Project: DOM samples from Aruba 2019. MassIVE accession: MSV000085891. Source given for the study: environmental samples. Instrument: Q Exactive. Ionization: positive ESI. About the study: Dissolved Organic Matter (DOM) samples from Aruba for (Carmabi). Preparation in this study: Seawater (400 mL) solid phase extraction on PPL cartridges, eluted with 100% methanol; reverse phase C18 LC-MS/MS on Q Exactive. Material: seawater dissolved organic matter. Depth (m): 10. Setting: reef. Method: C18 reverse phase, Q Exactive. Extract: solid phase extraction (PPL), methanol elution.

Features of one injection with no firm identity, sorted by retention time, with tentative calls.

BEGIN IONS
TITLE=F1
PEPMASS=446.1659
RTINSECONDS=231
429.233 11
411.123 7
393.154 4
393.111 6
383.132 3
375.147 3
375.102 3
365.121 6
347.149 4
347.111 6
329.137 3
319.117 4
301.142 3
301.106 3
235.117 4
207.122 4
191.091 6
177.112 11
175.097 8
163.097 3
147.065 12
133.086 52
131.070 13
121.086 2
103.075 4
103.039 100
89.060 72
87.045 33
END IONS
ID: Ion C19H28NO11+, likely [M+NH4]+ of C19H24O11; structure open.
Fragment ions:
  87.045 C4H7O2+
  89.060 C4H9O2+
  103.039 C4H7O3+
  131.070 C6H11O3+
  133.086 C6H13O3+
  147.065 C6H11O4+
  175.097 C8H15O4+
  177.112 C8H17O4+
  191.091 C8H15O5+
  207.122 C9H19O5+

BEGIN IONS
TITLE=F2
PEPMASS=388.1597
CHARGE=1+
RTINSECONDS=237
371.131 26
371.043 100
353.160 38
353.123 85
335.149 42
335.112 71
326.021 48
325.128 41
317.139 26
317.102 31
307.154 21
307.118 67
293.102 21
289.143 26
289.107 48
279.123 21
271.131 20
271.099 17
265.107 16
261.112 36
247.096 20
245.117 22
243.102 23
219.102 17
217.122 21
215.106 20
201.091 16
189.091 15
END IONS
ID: Ion C17H26NO9+, likely [M+NH4]+ of C17H22O9; structure open.
Fragment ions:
  189.091 C12H13O2+
  201.091 C13H13O2+
  215.106 C14H15O2+
  217.122 C14H17O2+
  219.102 C13H15O3+
  243.102 C15H15O3+
  245.117 C15H17O3+
  247.096 C14H15O4+
  261.112 C15H17O4+
  265.107 C14H17O5+
  279.123 C15H19O5+
  289.107 C16H17O5+ loss of CH9NO4
  293.102 C15H17O6+ loss of C2H9NO3
  307.118 C16H19O6+ loss of CH7NO3
  317.102 C17H17O6+ loss of H9NO3
  325.128 C16H21O7+ loss of CH5NO2
  335.112 C17H19O7+ loss of 2 H2O + NH3
  353.123 C17H21O8+ loss of H2O + NH3

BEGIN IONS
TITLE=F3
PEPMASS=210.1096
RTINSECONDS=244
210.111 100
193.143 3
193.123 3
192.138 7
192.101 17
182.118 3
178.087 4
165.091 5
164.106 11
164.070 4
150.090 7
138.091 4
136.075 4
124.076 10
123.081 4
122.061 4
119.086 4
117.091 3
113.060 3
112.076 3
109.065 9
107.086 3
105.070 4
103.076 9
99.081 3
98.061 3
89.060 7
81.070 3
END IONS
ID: Ion C9H17NNaO3+, likely [M+Na]+ of C9H17NO3; structure open. Class: Fatty Acyls. Another ion of the same compound would help confirm this.
Fragment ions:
  81.070 C6H9+
  89.060 C4H9O2+
  98.061 C5H8NO+
  99.081 C6H11O+
  103.076 C5H11O2+
  105.070 C8H9+
  107.086 C8H11+
  109.065 C7H9O+
  112.076 C6H10NO+ loss of C3H7NaO2
  113.060 C6H9O2+ loss of C3H8NNaO
  117.091 C6H13O2+ loss of C3H4NNaO
  119.086 C9H11+ loss of H6NNaO3
  122.061 C7H8NO+ loss of C2H9NaO2
  123.081 C8H11O+ loss of CH6NNaO2
  124.076 C7H10NO+ loss of C2H7NaO2
  136.075 C8H10NO+ loss of CH7NaO2
  138.091 C8H12NO+ loss of CH5NaO2
  150.090 C7H13NNaO+ loss of C2H4O2
  192.101 C9H15NNaO2+ loss of H2O
  210.111 precursor

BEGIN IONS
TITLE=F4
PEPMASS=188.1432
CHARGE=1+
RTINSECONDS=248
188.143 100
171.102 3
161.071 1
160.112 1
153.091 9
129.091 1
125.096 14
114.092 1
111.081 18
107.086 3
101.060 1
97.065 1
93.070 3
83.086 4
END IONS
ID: Fragments with one fitting formula: 107.086 C8H11+, 93.070 C7H9+, 83.086 C6H11+. Formula: undetermined. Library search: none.

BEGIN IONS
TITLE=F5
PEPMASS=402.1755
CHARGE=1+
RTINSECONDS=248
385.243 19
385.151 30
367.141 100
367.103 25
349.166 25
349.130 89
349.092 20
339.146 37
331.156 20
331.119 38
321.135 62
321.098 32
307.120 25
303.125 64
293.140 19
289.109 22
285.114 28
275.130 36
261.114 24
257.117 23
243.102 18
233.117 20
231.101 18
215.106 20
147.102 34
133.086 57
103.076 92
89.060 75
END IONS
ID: Ion C18H28NO9+, likely [M+NH4]+ of C18H24O9; structure open.

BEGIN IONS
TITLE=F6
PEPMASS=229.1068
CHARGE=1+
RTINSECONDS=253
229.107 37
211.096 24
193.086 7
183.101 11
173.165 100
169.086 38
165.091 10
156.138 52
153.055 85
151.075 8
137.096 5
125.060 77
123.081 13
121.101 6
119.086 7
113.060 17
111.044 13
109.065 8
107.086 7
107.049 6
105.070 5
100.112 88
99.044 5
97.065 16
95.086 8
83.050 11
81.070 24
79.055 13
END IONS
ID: Ion formula C11H17O5+; adduct and structure open.
Fragment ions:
  79.055 C6H7+
  81.070 C6H9+
  83.050 C5H7O+
  95.086 C7H11+
  97.065 C6H9O+
  99.044 C5H7O2+
  105.070 C8H9+
  107.049 C7H7O+
  107.086 C8H11+
  109.065 C7H9O+
  111.044 C6H7O2+
  113.060 C6H9O2+
  119.086 C9H11+
  121.101 C9H13+
  123.081 C8H11O+
  125.060 C7H9O2+
  137.096 C9H13O+ loss of C2H4O4
  151.075 C9H11O2+ loss of C2H6O3
  153.055 C8H9O3+ loss of C3H8O2
  165.091 C10H13O2+ loss of CH2O2 + H2O
  169.086 C9H13O3+ loss of C2H4O2
  183.101 C10H15O3+ loss of CH2O2
  193.086 C11H13O3+ loss of 2 H2O
  211.096 C11H15O4+ loss of H2O
  229.107 precursor

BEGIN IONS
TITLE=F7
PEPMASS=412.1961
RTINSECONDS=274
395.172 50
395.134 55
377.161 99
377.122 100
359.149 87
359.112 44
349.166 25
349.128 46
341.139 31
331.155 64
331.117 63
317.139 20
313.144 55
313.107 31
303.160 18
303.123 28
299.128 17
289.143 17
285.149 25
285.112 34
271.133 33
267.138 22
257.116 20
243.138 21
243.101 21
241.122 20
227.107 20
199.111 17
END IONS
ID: Ion C20H30NO8+, likely [M+NH4]+ of C20H26O8; structure open.
Fragment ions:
  243.138 C16H19O2+
  267.138 C18H19O2+
  271.133 C17H19O3+
  285.112 C17H17O4+
  285.149 C18H21O3+
  289.143 C17H21O4+
  299.128 C18H19O4+
  303.123 C17H19O5+
  303.160 C18H23O4+
  313.107 C18H17O5+ loss of C2H13NO3
  313.144 C19H21O4+ loss of CH9NO4
  317.139 C18H21O5+ loss of C2H9NO3
  331.117 C18H19O6+ loss of C2H11NO2
  331.155 C19H23O5+ loss of CH7NO3
  341.139 C20H21O5+ loss of H9NO3
  349.128 C18H21O7+ loss of C2H9NO
  349.166 C19H25O6+ loss of CH5NO2
  359.149 C20H23O6+ loss of 2 H2O + NH3
  377.161 C20H25O7+ loss of H2O + NH3
  395.172 C20H27O8+ loss of NH3

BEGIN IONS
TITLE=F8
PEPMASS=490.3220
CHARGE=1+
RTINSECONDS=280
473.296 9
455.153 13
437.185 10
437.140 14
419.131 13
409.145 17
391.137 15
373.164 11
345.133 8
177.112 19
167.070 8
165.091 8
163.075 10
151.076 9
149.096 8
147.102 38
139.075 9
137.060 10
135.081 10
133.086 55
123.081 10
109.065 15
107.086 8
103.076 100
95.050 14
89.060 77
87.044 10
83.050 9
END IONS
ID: Tentative composition C21H48NO11+. This spectrum alone may not be enough to confirm it.
Ranked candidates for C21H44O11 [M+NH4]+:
  COCCOCCOCCOCCOCCOCCOCCOCCOCCOCCO (0.24)
  something else (0.76)
Fragment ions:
  83.050 C5H7O+
  87.044 C4H7O2+
  89.060 C4H9O2+
  95.050 C6H7O+
  103.076 C5H11O2+
  107.086 C8H11+
  109.065 C7H9O+
  123.081 C8H11O+
  133.086 C6H13O3+
  135.081 C9H11O+
  137.060 C8H9O2+
  139.075 C8H11O2+
  147.102 C7H15O3+
  149.096 C10H13O+
  151.076 C9H11O2+
  163.075 C10H11O2+
  165.091 C10H13O2+
  167.070 C9H11O3+
  177.112 C8H17O4+
  473.296 C21H45O11+ loss of NH3

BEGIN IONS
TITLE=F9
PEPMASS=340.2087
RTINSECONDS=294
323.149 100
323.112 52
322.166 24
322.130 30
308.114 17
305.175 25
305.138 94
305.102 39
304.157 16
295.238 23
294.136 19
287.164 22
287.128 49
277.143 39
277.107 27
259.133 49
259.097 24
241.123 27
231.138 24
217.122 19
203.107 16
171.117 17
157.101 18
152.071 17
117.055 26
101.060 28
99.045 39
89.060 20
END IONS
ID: Fragments with one fitting formula: 171.117 C13H15+, 157.101 C12H13+, 117.055 C5H9O3+, 101.060 C5H9O2+, 99.045 C5H7O2+, 89.060 C4H9O2+. Formula: undetermined. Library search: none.

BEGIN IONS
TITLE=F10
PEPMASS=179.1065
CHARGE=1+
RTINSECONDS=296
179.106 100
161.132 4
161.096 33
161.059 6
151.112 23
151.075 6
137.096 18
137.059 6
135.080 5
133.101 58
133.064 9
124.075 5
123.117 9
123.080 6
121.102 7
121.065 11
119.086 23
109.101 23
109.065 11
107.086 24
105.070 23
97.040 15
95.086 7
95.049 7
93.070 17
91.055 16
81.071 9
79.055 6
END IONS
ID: Ion C11H15O2+, likely [M+H]+ of C11H14O2; structure open.
Ranked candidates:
  Loliolide, CC1(C)CC(O)CC2(C)OC(=O)C=C12 as [M+H-H2O]+ (0.19)
  4a,7-dimethyl-6,8a-dihydro-5H-chromen-2-one, CC1=CC2OC(=O)C=CC2(C)CC1 as [M+H]+ (0.04)
  something else (0.77)
Fragment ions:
  79.055 C6H7+
  81.071 C6H9+ loss of C5H6O2
  91.055 C7H7+ loss of C4H8O2
  93.070 C7H9+ loss of C4H6O2
  95.049 C6H7O+ loss of C5H8O
  95.086 C7H11+ loss of C4H4O2
  105.070 C8H9+ loss of C3H6O2
  107.086 C8H11+ loss of C3H4O2
  109.065 C7H9O+ loss of C4H6O
  109.101 C8H13+ loss of C3H2O2
  119.086 C9H11+ loss of C2H4O2
  121.065 C8H9O+ loss of C3H6O
  121.102 C9H13+ loss of C2H2O2
  123.080 C8H11O+ loss of C3H4O
  123.117 C9H15+ loss of C2O2
  133.064 C9H9O+ loss of C2H6O
  133.101 C10H13+ loss of CH2O2
  135.080 C9H11O+ loss of C2H4O
  137.059 C8H9O2+ loss of C3H6
  137.096 C9H13O+ loss of C2H2O
  151.075 C9H11O2+ loss of C2H4
  151.112 C10H15O+ loss of CO
  161.096 C11H13O+ loss of H2O
  179.106 precursor

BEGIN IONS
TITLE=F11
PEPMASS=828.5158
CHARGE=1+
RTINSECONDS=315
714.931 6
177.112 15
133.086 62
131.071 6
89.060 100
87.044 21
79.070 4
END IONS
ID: Tentatively OCCOCCOCCOCCOCCOCCOCCOCCOCCOCCOCCOCCOCCOCCOCCOCCOCCOCCO (C36H74O19, [M+NH4]+). Class: Organooxygen compounds.
Ranked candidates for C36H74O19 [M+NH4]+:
  OCCOCCOCCOCCOCCOCCOCCOCCOCCOCCOCCOCCOCCOCCOCCOCCOCCOCCO (0.70)
  something else (0.30)
Fragment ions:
  87.044 C4H7O2+
  89.060 C4H9O2+
  131.071 C6H11O3+
  133.086 C6H13O3+
  177.112 C8H17O4+

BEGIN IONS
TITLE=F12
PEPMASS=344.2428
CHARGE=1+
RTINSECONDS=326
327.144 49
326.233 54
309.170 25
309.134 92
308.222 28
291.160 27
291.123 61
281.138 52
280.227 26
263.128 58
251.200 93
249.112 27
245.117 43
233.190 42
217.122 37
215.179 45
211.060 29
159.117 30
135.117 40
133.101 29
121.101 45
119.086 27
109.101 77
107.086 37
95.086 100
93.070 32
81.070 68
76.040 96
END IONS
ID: Ion C18H34NO5+, likely [M+H]+ of C18H33NO5; structure open. Class: Carboxylic acids and derivatives.
Ranked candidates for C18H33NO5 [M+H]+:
  O=C(O)CNC(=O)CCCCCCCCC(=O)CCCCCCO (in silico) (0.12)
  16-(carboxymethylamino)-16-oxohexadecanoic acid, O=C(O)CCCCCCCCCCCCCCC(=O)NCC(=O)O (in silico) (0.03)
  something else (0.85)
Fragment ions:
  76.040 C2H6NO2+
  81.070 C6H9+
  93.070 C7H9+
  95.086 C7H11+
  107.086 C8H11+
  109.101 C8H13+
  119.086 C9H11+
  121.101 C9H13+
  133.101 C10H13+
  135.117 C10H15+
  159.117 C12H15+
  215.179 C16H23+
  233.190 C16H25O+
  251.200 C16H27O2+ loss of C2H7NO3
  280.227 C17H30NO2+ loss of CH2O2 + H2O
  308.222 C18H30NO3+ loss of 2 H2O
  326.233 C18H32NO4+ loss of H2O

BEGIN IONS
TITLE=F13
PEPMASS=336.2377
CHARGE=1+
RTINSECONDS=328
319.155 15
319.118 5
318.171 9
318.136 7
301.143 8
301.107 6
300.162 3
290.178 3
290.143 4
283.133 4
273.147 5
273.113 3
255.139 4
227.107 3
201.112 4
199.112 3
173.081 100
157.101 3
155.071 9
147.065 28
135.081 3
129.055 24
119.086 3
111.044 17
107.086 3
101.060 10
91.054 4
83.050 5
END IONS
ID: Ion C16H34NO6+, likely [M+NH4]+ of C16H30O6; structure open.
Fragment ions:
  83.050 C5H7O+
  91.054 C7H7+
  101.060 C5H9O2+
  111.044 C6H7O2+
  129.055 C6H9O3+
  147.065 C6H11O4+
  155.071 C8H11O3+
  173.081 C8H13O4+

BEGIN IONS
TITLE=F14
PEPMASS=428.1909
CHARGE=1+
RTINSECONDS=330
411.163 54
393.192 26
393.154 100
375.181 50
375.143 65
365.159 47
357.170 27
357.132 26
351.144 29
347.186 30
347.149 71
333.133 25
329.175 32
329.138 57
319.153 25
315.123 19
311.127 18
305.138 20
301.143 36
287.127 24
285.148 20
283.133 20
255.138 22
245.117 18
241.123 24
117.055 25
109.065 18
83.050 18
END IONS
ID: Ion C20H30NO9+, likely [M+NH4]+ of C20H26O9; structure open.
Fragment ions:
  83.050 C5H7O+
  109.065 C7H9O+
  117.055 C5H9O3+
  245.117 C15H17O3+
  255.138 C17H19O2+
  283.133 C18H19O3+
  285.148 C18H21O3+
  287.127 C17H19O4+
  301.143 C18H21O4+
  305.138 C17H21O5+
  315.123 C18H19O5+
  329.138 C19H21O5+ loss of CH9NO4
  333.133 C18H21O6+ loss of C2H9NO3
  347.149 C19H23O6+ loss of CH7NO3
  351.144 C18H23O7+ loss of C2H7NO2
  365.159 C19H25O7+ loss of CH5NO2

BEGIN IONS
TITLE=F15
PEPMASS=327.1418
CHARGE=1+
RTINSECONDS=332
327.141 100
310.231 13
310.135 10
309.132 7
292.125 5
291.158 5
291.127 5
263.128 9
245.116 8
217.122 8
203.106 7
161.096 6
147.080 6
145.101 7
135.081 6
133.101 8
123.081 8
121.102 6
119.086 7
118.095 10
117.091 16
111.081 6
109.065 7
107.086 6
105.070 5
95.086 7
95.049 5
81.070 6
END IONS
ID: Mass differences fit H2O to 309.132. Fragments with one fitting formula: 147.080 C10H11O+, 135.081 C9H11O+, 123.081 C8H11O+, 121.102 C9H13+, 119.086 C9H11+, 117.091 C6H13O2+, 111.081 C7H11O+, 109.065 C7H9O+, 107.086 C8H11+, 105.070 C8H9+, 95.086 C7H11+, 95.049 C6H7O+, 81.070 C6H9+. Formula: undetermined. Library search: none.

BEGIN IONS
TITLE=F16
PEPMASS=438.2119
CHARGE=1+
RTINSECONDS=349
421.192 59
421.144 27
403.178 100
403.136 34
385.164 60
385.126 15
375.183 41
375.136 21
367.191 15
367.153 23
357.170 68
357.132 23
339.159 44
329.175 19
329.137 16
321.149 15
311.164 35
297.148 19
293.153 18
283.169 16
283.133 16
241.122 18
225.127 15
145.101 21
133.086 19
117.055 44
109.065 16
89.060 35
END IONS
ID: Ion C22H32NO8+, likely [M+NH4]+ of C22H28O8; structure open.
Fragment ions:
  89.060 C4H9O2+
  109.065 C7H9O+
  117.055 C5H9O3+
  133.086 C6H13O3+
  145.101 C11H13+
  225.127 C16H17O+
  283.169 C19H23O2+
  293.153 C20H21O2+
  297.148 C19H21O3+
  311.164 C20H23O3+
  321.149 C21H21O3+
  329.175 C20H25O4+
  339.159 C21H23O4+ loss of CH9NO4
  357.170 C21H25O5+ loss of CH7NO3
  385.164 C22H25O6+ loss of 2 H2O + NH3

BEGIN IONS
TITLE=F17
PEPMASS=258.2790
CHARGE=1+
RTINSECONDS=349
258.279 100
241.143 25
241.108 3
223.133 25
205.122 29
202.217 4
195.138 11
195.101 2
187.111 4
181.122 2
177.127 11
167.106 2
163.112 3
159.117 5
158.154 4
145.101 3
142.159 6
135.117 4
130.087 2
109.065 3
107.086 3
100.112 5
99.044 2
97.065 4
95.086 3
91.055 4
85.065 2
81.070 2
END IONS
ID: Mass differences fit C4H8 to 202.217. Fragments with one fitting formula: 158.154 C9H20NO+, 142.159 C9H20N+, 100.112 C6H14N+. Formula: undetermined. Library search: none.

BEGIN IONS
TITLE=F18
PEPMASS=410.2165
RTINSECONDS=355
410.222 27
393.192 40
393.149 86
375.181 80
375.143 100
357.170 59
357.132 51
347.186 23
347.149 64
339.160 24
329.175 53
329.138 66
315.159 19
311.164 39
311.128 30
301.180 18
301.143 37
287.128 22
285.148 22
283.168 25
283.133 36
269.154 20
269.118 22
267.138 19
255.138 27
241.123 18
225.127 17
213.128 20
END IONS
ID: Ion C21H32NO7+, likely [M+NH4]+ of C21H28O7; structure open.
Fragment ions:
  213.128 C15H17O+
  225.127 C16H17O+
  267.138 C18H19O2+
  269.154 C18H21O2+
  283.133 C18H19O3+
  301.143 C18H21O4+
  301.180 C19H25O3+
  311.128 C19H19O4+ loss of C2H13NO3
  311.164 C20H23O3+ loss of CH9NO4
  315.159 C19H23O4+ loss of C2H9NO3
  329.138 C19H21O5+ loss of C2H11NO2
  329.175 C20H25O4+ loss of CH7NO3
  339.160 C21H23O4+ loss of H9NO3
  347.149 C19H23O6+ loss of C2H9NO
  347.186 C20H27O5+ loss of CH5NO2
  357.170 C21H25O5+ loss of 2 H2O + NH3
  375.181 C21H27O6+ loss of H2O + NH3
  393.192 C21H29O7+ loss of NH3
  410.222 precursor

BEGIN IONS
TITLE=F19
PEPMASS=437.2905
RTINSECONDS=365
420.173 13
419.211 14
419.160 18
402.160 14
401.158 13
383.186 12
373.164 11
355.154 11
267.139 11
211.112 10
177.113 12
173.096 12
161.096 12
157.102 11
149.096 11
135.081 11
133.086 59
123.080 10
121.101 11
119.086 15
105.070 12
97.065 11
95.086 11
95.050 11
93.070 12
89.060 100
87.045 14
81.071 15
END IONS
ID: Fragments with one fitting formula: 173.096 C12H13O+, 157.102 C12H13+, 135.081 C9H11O+, 133.086 C6H13O3+, 123.080 C8H11O+, 121.101 C9H13+, 119.086 C9H11+, 105.070 C8H9+, 97.065 C6H9O+, 95.086 C7H11+, 95.050 C6H7O+, 93.070 C7H9+, 89.060 C4H9O2+, 87.045 C4H7O2+. Formula candidates: C25H41O6+ (score 0.20, explains 64%). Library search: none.
